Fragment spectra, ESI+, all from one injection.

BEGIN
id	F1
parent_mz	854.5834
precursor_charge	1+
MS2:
89.060;100 [C4H9O2+]
133.086;67 [C6H13O3+]
71.086;33 [C5H11+]
87.044;32 [C4H7O2+]
291.232;23 [C19H31O2+]
177.112;21 [C8H17O4+]
247.206;21 [C17H27O+]
85.101;21 [C6H13+]
131.070;13 [C6H11O3+]
121.065;10 [C8H9O+]
854.586;9 [C43H84NO15+ precursor]
147.081;8 [C10H11O+]
175.097;8 [C8H15O4+]
130.086;6
165.091;6 [C10H13O2+]
335.258;5 [C21H35O3+]
149.096;5 [C10H13O+]
837.556;4 [C43H81O15+ loss of NH3]
END
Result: Tentatively CCCCCCCCCc1ccc(OCCOCCOCCOCCOCCOCCOCCOCCOCCOCCOCCOCCOCCOCCO)cc1 or a related isomer (C43H80O15, [M+NH4]+). Retention time: 7.0 min.
Possible structures for C43H80O15 [M+NH4]+ (probability): CCCCCCCCCc1ccc(OCCOCCOCCOCCOCCOCCOCCOCCOCCOCCOCCOCCOCCOCCO)cc1 (0.33); CCC(C)CCC(CC)c1ccc(OCCOCCOCCOCCOCCOCCOCCOCCOCCOCCOCCOCCOCCOCCO)cc1 (0.06); CCCCCCC(C)(C)c1ccc(OCCOCCOCCOCCOCCOCCOCCOCCOCCOCCOCCOCCOCCOCCO)cc1 (0.04); other (0.57)

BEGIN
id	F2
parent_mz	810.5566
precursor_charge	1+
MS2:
89.060;100 [C4H9O2+]
133.086;63 [C6H13O3+]
71.086;36 [C5H11+]
87.044;30 [C4H7O2+]
291.232;25 [C19H31O2+]
85.101;22 [C6H13+]
177.112;22 [C8H17O4+]
247.206;20 [C17H27O+]
57.070;14 [C4H9+]
131.070;12 [C6H11O3+]
121.065;10 [C8H9O+]
147.081;8 [C10H11O+]
810.560;7 [C41H80NO14+ precursor]
175.097;7 [C8H15O4+]
130.086;6
165.091;6 [C10H13O2+]
335.258;5 [C21H35O3+]
149.096;4 [C10H13O+]
END
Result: Tentatively CCCCCCCCCc1ccc(OCCOCCOCCOCCOCCOCCOCCOCCOCCOCCOCCOCCOCCO)cc1 or a related isomer (C41H76O14, [M+NH4]+). Retention time: 7.0 min.
Possible structures for C41H76O14 [M+NH4]+ (probability): CCCCCCCCCc1ccc(OCCOCCOCCOCCOCCOCCOCCOCCOCCOCCOCCOCCOCCO)cc1 (0.23); CCCCCCC(C)(C)c1ccc(OCCOCCOCCOCCOCCOCCOCCOCCOCCOCCOCCOCCOCCO)cc1 (0.05); CCC(C)CCC(CC)c1ccc(OCCOCCOCCOCCOCCOCCOCCOCCOCCOCCOCCOCCOCCO)cc1 (0.05); CCCCCC(C)(CC)c1ccc(OCCOCCOCCOCCOCCOCCOCCOCCOCCOCCOCCOCCOCCO)cc1 (0.03); other (0.64)

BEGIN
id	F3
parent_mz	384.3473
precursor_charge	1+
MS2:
60.045;100 [C2H6NO+]
384.349;58 [C23H46NO3+ precursor]
130.123;44 [C7H16NO+]
298.274;40 [C18H36NO2+ loss of C5H10O]
280.264;32 [C18H34NO+]
123.117;21 [C9H15+]
81.070;20 [C6H9+]
102.091;18 [C5H12NO+]
340.321;17 [C21H42NO2+ loss of C2H4O]
283.263;17 [C18H35O2+]
95.086;15 [C7H11+]
146.118;14 [C7H16NO2+]
74.060;13 [C3H8NO+]
346.222;11
67.054;9 [C5H7+]
156.066;8
109.101;8 [C8H13+]
69.070;7 [C5H9+]
END
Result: A weak lead: Cer 23:1;O2, C23H45NO3, [M+H]+. Retention time: 7.0 min.

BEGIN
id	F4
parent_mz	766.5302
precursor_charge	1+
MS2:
89.060;100 [C4H9O2+]
133.086;68 [C6H13O3+]
71.086;35 [C5H11+]
87.044;28 [C4H7O2+]
291.232;25 [C19H31O2+]
177.112;23 [C8H17O4+]
85.101;22 [C6H13+]
247.206;21 [C17H27O+]
57.070;14 [C4H9+]
121.065;11 [C8H9O+]
131.070;11 [C6H11O3+]
147.080;8 [C10H11O+]
165.091;7 [C10H13O2+]
175.097;7 [C8H15O4+]
766.532;7 [C39H76NO13+ precursor]
130.086;6
335.258;5 [C21H35O3+]
749.503;5 [C39H73O13+ loss of NH3]
END
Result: Tentatively CCCCCCCCCc1ccc(OCCOCCOCCOCCOCCOCCOCCOCCOCCOCCOCCOCCO)cc1 or a related isomer (C39H72O13, [M+NH4]+). Retention time: 7.0 min.
Possible structures for C39H72O13 [M+NH4]+ (probability): CCCCCCCCCc1ccc(OCCOCCOCCOCCOCCOCCOCCOCCOCCOCCOCCOCCO)cc1 (0.33); CCCCCCC(C)(C)c1ccc(OCCOCCOCCOCCOCCOCCOCCOCCOCCOCCOCCOCCO)cc1 (0.04); other (0.63)

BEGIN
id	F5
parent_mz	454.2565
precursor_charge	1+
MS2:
454.256;100 [C25H37NNaO5+ precursor]
193.084;76 [C9H14NaO3+]
284.162;62 [C16H23NNaO2+]
317.209;21 [C18H30NaO3+]
285.166;7
244.170;5 [C16H22NO+]
69.070;4 [C5H9+]
194.087;4
81.070;3
95.086;3
325.187;2
59.049;2
83.086;2
318.212;2
123.117;2
262.181;2
109.101;2
107.086;2
END
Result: Tentative composition C25H37NNaO5+. A better scan would help confirm this. Retention time: 7.0 min.

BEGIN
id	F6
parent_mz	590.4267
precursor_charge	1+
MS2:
89.060;100
133.086;71
71.086;38 [C5H11+]
291.232;33 [C19H31O2+]
85.101;24 [C6H13+]
247.206;23 [C17H27O+]
177.112;22
121.065;19 [C8H9O+]
573.400;19 [C31H57O9+ loss of NH3]
165.091;17 [C10H13O2+]
57.070;17 [C4H9+]
87.044;15 [C4H7O2+]
447.259;10 [C22H39O9+]
147.081;9 [C10H11O+]
335.258;7
590.427;7 [C31H60NO9+ precursor]
209.117;7 [C12H17O3+]
131.070;6 [C6H11O3+]
END
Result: Tentatively CCCCCCCCCc1ccc(OCCOCCOCCOCCOCCOCCOCCOCCO)cc1 or a related isomer (C31H56O9, [M+NH4]+). Class: Phenol ethers. Retention time: 7.1 min.
Possible structures for C31H56O9 [M+NH4]+ (probability): CCCCCCCCCc1ccc(OCCOCCOCCOCCOCCOCCOCCOCCO)cc1 (0.30); CCCCCCC(C)(C)c1ccc(OCCOCCOCCOCCOCCOCCOCCOCCO)cc1 (0.20); other (0.50)

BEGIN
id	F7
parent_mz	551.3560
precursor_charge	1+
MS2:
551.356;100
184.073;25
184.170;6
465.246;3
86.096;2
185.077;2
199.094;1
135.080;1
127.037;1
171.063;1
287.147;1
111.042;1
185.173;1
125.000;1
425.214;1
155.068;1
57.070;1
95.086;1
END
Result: Low-mass fragments fit 135.080 C9H11O+, 86.096 C5H12N+. Retention time: 7.1 min.

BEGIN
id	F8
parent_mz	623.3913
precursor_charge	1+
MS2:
623.391;100 [C36H56NaO7+ precursor]
315.193;28 [C18H28NaO3+]
313.177;20 [C18H26NaO3+]
605.381;16 [C36H54NaO6+ loss of H2O]
316.197;4
606.385;3
331.188;3 [C18H28NaO4+]
329.173;3 [C18H26NaO4+]
330.176;2
314.181;2
333.203;1 [C18H30NaO4+]
323.259;1
244.107;1
89.060;1
81.070;1
184.074;1
267.185;1
END
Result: Tentative composition C36H56NaO7+. Another ion of the same compound would help confirm this. Retention time: 7.1 min.

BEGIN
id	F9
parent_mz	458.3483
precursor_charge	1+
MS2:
315.180;100 [C16H27O6+]
89.060;82
133.086;60
121.065;57 [C8H9O+]
71.086;49 [C5H11+]
165.091;47 [C10H13O2+]
441.322;35 [C25H45O6+ loss of NH3]
85.101;29 [C6H13+]
57.070;23 [C4H9+]
291.232;18
247.206;18 [C17H27O+]
209.117;18 [C12H17O3+]
150.055;15 [C8H8NO2+]
69.070;15 [C5H9+]
274.180;12
137.060;11 [C8H9O2+]
177.112;10
316.184;10
END
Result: Tentatively CCCCCCCCCc1ccc(OCCOCCOCCOCCOCCO)cc1 or a related isomer (C25H44O6, [M+NH4]+). Class: Benzene and substituted derivatives. Retention time: 7.1 min.
Possible structures for C25H44O6 [M+NH4]+ (probability): CCCCCCC(C)(C)c1ccc(OCCOCCOCCOCCOCCO)cc1 (0.28); CCCCCCCCCc1ccc(OCCOCCOCCOCCOCCO)cc1 (0.14); other (0.58)

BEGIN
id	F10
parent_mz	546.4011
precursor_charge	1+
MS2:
89.060;100
133.086;70
71.086;42 [C5H11+]
121.065;29 [C8H9O+]
291.232;29 [C19H31O2+]
85.101;26 [C6H13+]
529.374;25 [C29H53O8+ loss of NH3]
247.206;23 [C17H27O+]
165.091;22 [C10H13O2+]
177.112;22
403.233;21 [C20H35O8+]
57.070;17 [C4H9+]
209.117;12 [C12H17O3+]
87.044;11 [C4H7O2+]
147.081;9 [C10H11O+]
335.258;8
530.377;5
130.086;4
END
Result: Tentatively CCCCCCCCCc1ccc(OCCOCCOCCOCCOCCOCCOCCO)cc1 or a related isomer (C29H52O8, [M+NH4]+). Class: Benzene and substituted derivatives. Retention time: 7.1 min.
Possible structures for C29H52O8 [M+NH4]+ (probability): CCCCCCCCCc1ccc(OCCOCCOCCOCCOCCOCCOCCO)cc1 (0.22); CCCCCCC(C)(C)c1ccc(OCCOCCOCCOCCOCCOCCOCCO)cc1 (0.18); other (0.60)

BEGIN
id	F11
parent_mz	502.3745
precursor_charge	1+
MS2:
89.060;100
133.086;69
359.206;56 [C18H31O7+]
121.065;45 [C8H9O+]
71.086;44 [C5H11+]
485.347;38 [C27H49O7+ loss of NH3]
165.091;37 [C10H13O2+]
291.232;33
85.101;29 [C6H13+]
247.206;23 [C17H27O+]
177.112;21
57.070;18 [C4H9+]
209.117;14 [C12H17O3+]
147.081;10 [C10H11O+]
87.044;9 [C4H7O2+]
486.351;7
360.210;6
271.154;5 [C14H23O5+]
END
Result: Tentatively CCCCCCCCCc1ccc(OCCOCCOCCOCCOCCOCCO)cc1 or a related isomer (C27H48O7, [M+NH4]+). Retention time: 7.1 min.
Possible structures for C27H48O7 [M+NH4]+ (probability): CCCCCCC(C)(C)c1ccc(OCCOCCOCCOCCOCCOCCO)cc1 (0.21); CCCCCCCCCc1ccc(OCCOCCOCCOCCOCCOCCO)cc1 (0.14); other (0.65)

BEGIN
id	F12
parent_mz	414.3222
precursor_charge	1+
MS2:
271.154;100 [C14H23O5+]
121.065;51 [C8H9O+]
89.060;47
165.091;38 [C10H13O2+]
71.086;37 [C5H11+]
271.204;36
85.101;24 [C6H13+]
133.086;23
57.070;17 [C4H9+]
161.132;14 [C12H17+]
272.209;11
119.086;11 [C9H11+]
397.296;11 [C23H41O5+ loss of NH3]
209.117;10 [C12H17O3+]
58.065;10
272.158;10
312.170;7
93.070;7 [C7H9+]
END
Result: Tentatively nonoxynol 4, CCCCCCCCCc1ccc(OCCOCCOCCOCCO)cc1 or a related isomer (C23H40O5, [M+NH4]+). Retention time: 7.1 min.
Possible structures for C23H40O5 [M+NH4]+ (probability): CCCCCCC(C)(C)c1ccc(OCCOCCOCCOCCO)cc1 (0.30); nonoxynol 4, CCCCCCCCCc1ccc(OCCOCCOCCOCCO)cc1 (0.19); other (0.51)

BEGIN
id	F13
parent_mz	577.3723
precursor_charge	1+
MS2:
135.081;100 [C9H11O+]
309.206;82 [C18H29O4+]
173.096;42 [C12H13O+]
253.143;14 [C14H21O4+]
101.060;11 [C5H9O2+]
191.107;9 [C12H15O2+]
310.210;8
175.112;7 [C12H15O+]
101.096;7 [C6H13O+]
119.070;6 [C5H11O3+]
142.123;6
235.133;5 [C14H19O3+]
57.070;5 [C4H9+]
136.084;5
175.133;5 [C9H19O3+]
83.086;3
55.055;3
107.049;3
END
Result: Tentative composition C33H53O8+. Retention time: 7.1 min.

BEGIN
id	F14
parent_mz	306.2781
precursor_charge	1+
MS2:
306.279;100 [C20H36NO+ precursor]
81.070;11 [C6H9+]
95.086;11 [C7H11+]
67.054;8 [C5H7+]
69.070;6 [C5H9+]
109.101;5 [C8H13+]
98.060;5 [C5H8NO+]
83.086;4 [C6H11+]
55.055;4 [C4H7+]
93.070;2 [C7H9+]
123.117;2 [C9H15+]
99.044;2
97.101;2 [C7H13+]
107.086;2 [C8H11+]
121.101;2
79.054;2 [C6H7+]
137.060;1
133.101;1 [C10H13+]
END
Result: Tentative composition C20H36NO+. Retention time: 7.1 min.

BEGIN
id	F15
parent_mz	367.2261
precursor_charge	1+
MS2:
367.224;100 [C22H32NaO3+ precursor]
177.052;45 [C8H10NaO3+]
62.060;11
325.293;6
198.113;3
218.079;2
81.070;2 [C6H9+]
199.116;2
178.056;2
95.086;2
69.070;1
109.101;1
67.055;1
326.296;1
63.064;1
306.279;1
107.086;1
END
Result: Tentative composition C22H32NaO3+. Class: Prenol lipids. Retention time: 7.1 min.
Possible structures for C22H32O3 [M+Na]+ (probability): Tricycloalternarene 4a, COC1CCC(=O)C2=C1OC1(C)CC=C(C(C)CCC=C(C)C)C1C2 (0.18); Tricycloalternarene 4b, COC1CCC2=C(CC3C(C(C)CCC=C(C)C)=CCC3(C)O2)C1=O (0.16); other (0.66)

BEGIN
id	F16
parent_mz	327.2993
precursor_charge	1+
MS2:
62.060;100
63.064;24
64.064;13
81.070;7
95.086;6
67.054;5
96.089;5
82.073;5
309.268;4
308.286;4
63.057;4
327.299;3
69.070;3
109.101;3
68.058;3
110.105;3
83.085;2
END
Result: Low-mass fragments fit 95.086 C7H11+, 81.070 C6H9+, 67.054 C5H7+, 62.060 C2H8NO+. Retention time: 7.2 min.

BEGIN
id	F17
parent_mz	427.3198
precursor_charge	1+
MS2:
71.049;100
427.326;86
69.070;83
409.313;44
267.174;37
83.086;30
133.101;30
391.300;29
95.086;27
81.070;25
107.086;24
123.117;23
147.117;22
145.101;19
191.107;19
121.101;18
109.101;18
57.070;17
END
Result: Low-mass fragments fit 147.117 C11H15+, 145.101 C11H13+, 133.101 C10H13+, 123.117 C9H15+, 109.101 C8H13+, 107.086 C8H11+, 95.086 C7H11+, 83.086 C6H11+, 81.070 C6H9+, 71.049 C4H7O+, 69.070 C5H9+, 57.070 C4H9+. Retention time: 7.2 min.

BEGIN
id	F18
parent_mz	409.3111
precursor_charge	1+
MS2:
409.313;100 [C28H41O2+ precursor]
69.070;90 [C5H9+]
362.236;59
391.300;37 [C28H39O+ loss of H2O]
367.224;34
381.316;33 [C27H41O+ loss of CO]
83.086;32 [C6H11+]
363.242;25
81.070;22 [C6H9+]
95.086;21 [C7H11+]
145.101;20 [C11H13+]
107.086;19 [C8H11+]
147.117;18 [C11H15+]
131.086;18 [C10H11+]
133.101;17 [C10H13+]
267.175;17 [C19H23O+]
57.070;17 [C4H9+]
368.227;15
END
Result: Tentative composition C28H41O2+. Retention time: 7.2 min.

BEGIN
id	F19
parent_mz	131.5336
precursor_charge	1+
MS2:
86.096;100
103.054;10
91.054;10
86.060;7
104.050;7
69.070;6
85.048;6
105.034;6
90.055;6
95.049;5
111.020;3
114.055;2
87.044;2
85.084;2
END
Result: No annotation. Retention time: 7.2 min.

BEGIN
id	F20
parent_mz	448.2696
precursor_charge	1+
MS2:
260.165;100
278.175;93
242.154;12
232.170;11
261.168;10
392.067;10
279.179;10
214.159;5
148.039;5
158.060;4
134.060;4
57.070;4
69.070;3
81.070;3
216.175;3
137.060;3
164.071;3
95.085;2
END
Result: Tentative formulas, best first: C25H38NO6+ 0.59. Assuming C25H38NO6+: main product ions: 278.175 C16H24NO3+, 260.165 C16H22NO2+, 242.154 C16H20NO+, 232.170 C15H22NO+, 214.159 C15H20N+, 148.039 C8H6NO2+. Retention time: 7.2 min.

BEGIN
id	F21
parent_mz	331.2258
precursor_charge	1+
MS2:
331.227;100 [C21H31O3+ precursor]
313.216;85 [C21H29O2+ loss of H2O]
109.101;70 [C8H13+]
191.180;51 [C14H23+]
295.206;49 [C21H27O+ loss of 2 H2O]
141.055;43 [C7H9O3+]
135.117;39 [C10H15+]
123.044;38 [C7H7O2+]
95.049;36 [C6H7O+]
189.164;33 [C14H21+]
95.086;31 [C7H11+]
121.101;30
163.148;30 [C12H19+]
81.070;26 [C6H9+]
107.086;24 [C8H11+]
69.070;19 [C5H9+]
188.056;18
221.116;17 [C13H17O3+]
END
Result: Likely formula C21H30O3 ([M+H]+, ion C21H31O3+). Retention time: 7.2 min.

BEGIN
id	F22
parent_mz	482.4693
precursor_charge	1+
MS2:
482.468;100 [C29H60N3O2+ precursor]
156.138;83 [C9H18NO+]
310.310;7 [C20H40NO+]
157.142;4
89.060;3
103.039;3
71.086;3
170.154;3
99.081;3
465.443;3
464.457;2
227.213;2
72.081;2
57.070;2
87.044;2
81.070;2
69.070;2
END
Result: Tentative composition C29H60N3O2+. Retention time: 7.2 min.

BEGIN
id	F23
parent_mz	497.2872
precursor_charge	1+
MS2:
497.287;100 [C28H42NaO6+ precursor]
371.219;27 [C21H32NaO4+]
220.095;7
372.223;3
353.209;2 [C21H30NaO3+]
412.244;2
456.167;1
69.070;1 [C5H9+]
349.235;1 [C19H34NaO4+]
474.179;1
95.086;1 [C7H11+]
172.037;1
331.224;1
184.074;1
81.070;1
83.086;1
284.043;1
70.055;1
END
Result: Tentative composition C28H42NaO6+. Retention time: 7.2 min.

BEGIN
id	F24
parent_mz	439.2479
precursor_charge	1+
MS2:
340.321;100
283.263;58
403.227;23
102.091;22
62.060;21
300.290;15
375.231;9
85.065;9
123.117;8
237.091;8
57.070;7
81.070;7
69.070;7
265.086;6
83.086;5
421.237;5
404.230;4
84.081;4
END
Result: The ion is C27H35O5+. A better scan would help confirm this. Much of the strong signal is not assigned to this ion. Retention time: 7.2 min.

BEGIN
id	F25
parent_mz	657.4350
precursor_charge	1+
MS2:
657.435;100 [C37H62NaO8+ precursor]
347.219;38 [C19H32NaO4+]
639.423;31 [C37H60NaO7+ loss of H2O]
640.427;7
348.222;4
315.193;3 [C18H28NaO3+]
333.204;2 [C18H30NaO4+]
329.173;2 [C18H26NaO4+]
460.132;2
621.415;2
347.186;2 [C20H27O5+]
87.044;1
154.050;1
137.059;1
448.132;1
331.188;1
95.085;1
461.135;1
END
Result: Likely formula C37H62O8 ([M+Na]+, ion C37H62NaO8+). Retention time: 7.3 min.

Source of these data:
Source: Alternaria
Acquired on: Q Exactive
Study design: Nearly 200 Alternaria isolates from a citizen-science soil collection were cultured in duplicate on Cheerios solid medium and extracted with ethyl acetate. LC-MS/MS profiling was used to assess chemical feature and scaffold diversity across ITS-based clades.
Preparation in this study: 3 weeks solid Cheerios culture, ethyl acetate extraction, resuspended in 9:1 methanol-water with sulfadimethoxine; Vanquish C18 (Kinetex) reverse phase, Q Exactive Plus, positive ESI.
Time: 3 weeks
Material: fungal culture extract
Method: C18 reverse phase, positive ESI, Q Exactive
Extract: ethyl acetate
Title: Chemical and Genetic Fungal Diversity
